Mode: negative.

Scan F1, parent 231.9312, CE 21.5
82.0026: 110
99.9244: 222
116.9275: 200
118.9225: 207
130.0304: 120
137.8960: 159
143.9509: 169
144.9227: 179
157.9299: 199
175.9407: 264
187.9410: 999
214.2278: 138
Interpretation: Likely inorganic or metal-containing ion. Estimated probability 0.80. It comes off at 4.6 min.

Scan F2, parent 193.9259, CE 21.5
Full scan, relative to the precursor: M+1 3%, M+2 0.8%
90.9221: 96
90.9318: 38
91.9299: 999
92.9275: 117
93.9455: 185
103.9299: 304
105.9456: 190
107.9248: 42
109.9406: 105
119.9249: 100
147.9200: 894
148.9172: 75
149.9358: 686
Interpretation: Likely inorganic or metal-containing ion. Estimated probability 0.80. It comes off at 4.6 min.

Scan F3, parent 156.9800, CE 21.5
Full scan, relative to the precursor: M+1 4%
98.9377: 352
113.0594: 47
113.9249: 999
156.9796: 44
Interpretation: Likely inorganic or metal-containing ion. Estimated probability 0.80. It comes off at 4.9 min.

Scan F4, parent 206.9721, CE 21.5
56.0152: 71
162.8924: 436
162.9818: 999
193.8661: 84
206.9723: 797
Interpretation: Likely inorganic or metal-containing ion. Estimated probability 0.65. It comes off at 4.8 min.

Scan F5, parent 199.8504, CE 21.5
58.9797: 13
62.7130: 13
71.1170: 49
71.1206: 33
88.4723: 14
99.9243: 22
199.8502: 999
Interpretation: Likely inorganic or metal-containing ion. A better scan would help confirm this. Estimated probability 0.78. It comes off at 4.6 min.

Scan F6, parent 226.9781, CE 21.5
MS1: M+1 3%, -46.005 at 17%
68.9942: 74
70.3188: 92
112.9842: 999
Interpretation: Likely inorganic or metal-containing ion. A better scan would help confirm this. Estimated probability 0.78. It comes off at 4.9 min.

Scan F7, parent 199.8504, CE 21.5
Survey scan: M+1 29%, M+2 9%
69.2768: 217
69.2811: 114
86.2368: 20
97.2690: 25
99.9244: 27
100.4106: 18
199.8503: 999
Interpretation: Likely inorganic or metal-containing ion. A better scan would help confirm this. Estimated probability 0.78. It comes off at 4.8 min.

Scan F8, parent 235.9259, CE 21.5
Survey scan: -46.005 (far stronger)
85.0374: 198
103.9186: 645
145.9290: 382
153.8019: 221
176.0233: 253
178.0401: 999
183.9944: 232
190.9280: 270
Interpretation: Likely inorganic or metal-containing ion. Estimated probability 0.80. It comes off at 4.7 min.

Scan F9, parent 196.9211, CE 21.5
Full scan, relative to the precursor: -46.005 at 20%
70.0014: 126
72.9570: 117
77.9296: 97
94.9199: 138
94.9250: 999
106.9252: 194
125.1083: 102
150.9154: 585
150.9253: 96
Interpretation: Likely inorganic or metal-containing ion. A better scan would help confirm this. Estimated probability 0.78. It comes off at 4.8 min.

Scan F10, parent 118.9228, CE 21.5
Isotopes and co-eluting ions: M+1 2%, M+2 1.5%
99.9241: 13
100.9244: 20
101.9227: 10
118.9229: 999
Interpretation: Likely inorganic or metal-containing ion. Estimated probability 0.80. It comes off at 4.6 min.

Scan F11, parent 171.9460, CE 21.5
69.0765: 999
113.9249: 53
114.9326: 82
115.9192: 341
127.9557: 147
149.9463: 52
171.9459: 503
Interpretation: Likely inorganic or metal-containing ion. Estimated probability 0.65. It comes off at 4.7 min.

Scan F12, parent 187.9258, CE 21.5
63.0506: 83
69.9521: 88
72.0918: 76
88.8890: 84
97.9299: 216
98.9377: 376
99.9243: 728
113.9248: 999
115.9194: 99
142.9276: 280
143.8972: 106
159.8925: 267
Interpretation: Likely inorganic or metal-containing ion. Estimated probability 0.80. It comes off at 4.8 min.

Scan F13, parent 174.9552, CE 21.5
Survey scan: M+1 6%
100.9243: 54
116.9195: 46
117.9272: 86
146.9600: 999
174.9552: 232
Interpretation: Likely inorganic or metal-containing ion. Estimated probability 0.80. It comes off at 4.6 min.

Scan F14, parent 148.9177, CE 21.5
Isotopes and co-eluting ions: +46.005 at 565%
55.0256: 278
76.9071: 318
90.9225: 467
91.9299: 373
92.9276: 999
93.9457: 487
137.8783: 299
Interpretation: Likely inorganic or metal-containing ion. Estimated probability 0.80. It comes off at 4.7 min.

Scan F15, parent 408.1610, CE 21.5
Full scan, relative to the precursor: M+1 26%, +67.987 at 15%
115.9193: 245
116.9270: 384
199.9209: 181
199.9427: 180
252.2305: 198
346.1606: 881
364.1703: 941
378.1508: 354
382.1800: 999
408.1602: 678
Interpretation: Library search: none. Formula: undetermined. Precursor loses CH2O to 378.1508, CO2 to 364.1703. It comes off at 4.6 min.

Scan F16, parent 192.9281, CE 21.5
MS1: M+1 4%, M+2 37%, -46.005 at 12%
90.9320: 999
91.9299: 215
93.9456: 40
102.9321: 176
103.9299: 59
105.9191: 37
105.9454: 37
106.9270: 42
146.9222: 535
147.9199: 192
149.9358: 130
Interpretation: Likely inorganic or metal-containing ion. Estimated probability 0.80. It comes off at 4.8 min.

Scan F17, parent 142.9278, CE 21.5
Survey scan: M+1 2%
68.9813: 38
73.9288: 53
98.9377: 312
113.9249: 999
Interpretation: Likely inorganic or metal-containing ion. A better scan would help confirm this. Estimated probability 0.78. It comes off at 4.8 min.

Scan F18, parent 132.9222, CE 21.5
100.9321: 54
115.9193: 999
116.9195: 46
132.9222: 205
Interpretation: Likely inorganic or metal-containing ion. A better scan would help confirm this. Estimated probability 0.78. It comes off at 4.6 min.

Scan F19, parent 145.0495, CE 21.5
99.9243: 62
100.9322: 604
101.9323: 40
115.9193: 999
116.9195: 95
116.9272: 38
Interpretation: Likely inorganic or metal-containing ion. Estimated probability 0.80. The spectrum may be mixed. It comes off at 4.5 min.

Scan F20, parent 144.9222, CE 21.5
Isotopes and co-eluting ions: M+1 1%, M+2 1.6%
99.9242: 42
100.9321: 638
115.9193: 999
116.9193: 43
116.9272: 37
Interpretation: Likely inorganic or metal-containing ion. Estimated probability 0.80. It comes off at 4.7 min.

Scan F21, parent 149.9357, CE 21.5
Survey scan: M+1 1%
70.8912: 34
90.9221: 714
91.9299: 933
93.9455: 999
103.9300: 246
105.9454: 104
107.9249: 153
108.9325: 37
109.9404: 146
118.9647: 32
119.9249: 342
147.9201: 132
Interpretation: Likely inorganic or metal-containing ion. Estimated probability 0.80. It comes off at 4.8 min.

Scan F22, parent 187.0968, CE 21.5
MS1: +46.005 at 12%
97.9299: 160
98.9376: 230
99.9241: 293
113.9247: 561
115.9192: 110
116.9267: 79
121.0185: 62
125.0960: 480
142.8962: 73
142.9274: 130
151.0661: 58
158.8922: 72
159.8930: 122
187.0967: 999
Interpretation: Likely inorganic or metal-containing ion. A better scan would help confirm this. Estimated probability 0.78. It comes off at 4.6 min.

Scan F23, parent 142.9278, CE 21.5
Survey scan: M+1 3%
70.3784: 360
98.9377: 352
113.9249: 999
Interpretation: Likely inorganic or metal-containing ion. A better scan would help confirm this. Estimated probability 0.78. It comes off at 4.7 min.

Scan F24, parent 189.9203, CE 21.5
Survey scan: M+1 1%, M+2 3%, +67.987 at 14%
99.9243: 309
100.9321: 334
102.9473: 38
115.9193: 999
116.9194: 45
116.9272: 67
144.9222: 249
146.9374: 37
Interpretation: Likely inorganic or metal-containing ion. Estimated probability 0.80. It comes off at 4.6 min.

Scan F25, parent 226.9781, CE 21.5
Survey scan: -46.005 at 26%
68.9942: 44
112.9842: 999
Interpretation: Likely inorganic or metal-containing ion. A better scan would help confirm this. Estimated probability 0.78. It comes off at 4.7 min.

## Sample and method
Sample origin: Solanum lycopersicum
MS platform: Thermo Q Exactive Plus Orbitrap
Study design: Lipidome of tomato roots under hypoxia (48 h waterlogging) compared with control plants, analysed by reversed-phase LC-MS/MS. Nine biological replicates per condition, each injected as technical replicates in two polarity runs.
Strain: Moneymaker
Treatment: control (no waterlogging)
Extract: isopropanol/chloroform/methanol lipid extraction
Method: C30 reversed phase, negative mode
Material: roots
Data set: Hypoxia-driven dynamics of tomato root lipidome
